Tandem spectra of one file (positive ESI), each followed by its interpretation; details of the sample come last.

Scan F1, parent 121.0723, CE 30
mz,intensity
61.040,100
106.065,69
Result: Tentative composition C2H9N4O2+. Estimated probability 0.78. Eluted at 3.0 min.

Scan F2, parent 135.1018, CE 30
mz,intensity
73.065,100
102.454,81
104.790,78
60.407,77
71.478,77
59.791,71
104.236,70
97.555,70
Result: The ion is C6H15O3+. A better scan would help confirm this. Much of the strong signal is not assigned to this ion. Eluted at 3.0 min.

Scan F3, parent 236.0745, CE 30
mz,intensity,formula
219.048,100,C12H11O2S+ (NH3 lost)
110.032,30,
109.029,27,C6H5O2+
198.250,21,
141.001,20,C6H5O2S+ (*S(=O)(=O)c1ccccc1)
81.034,11,C5H5O+
82.037,7,
196.885,6,
215.121,6,
58.920,5,
Result: Likely Diphenylsulfone, O=S(=O)(c1ccccc1)c1ccccc1 (C12H10O2S, [M+NH4]+). Estimated probability 0.71. Eluted at 3.0 min.
Possible structures for C12H10O2S [M+NH4]+ (probability): Diphenylsulfone, O=S(=O)(c1ccccc1)c1ccccc1, p=0.71; none of these, p=0.29

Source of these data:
Organism: Homo sapiens
Acquired on: Thermo Q Exactive Plus Orbitrap
Method: HILIC, positive mode
Material: jejunum lumen supernatant
Time: time point 2
This injection: factor: Time point 2
Data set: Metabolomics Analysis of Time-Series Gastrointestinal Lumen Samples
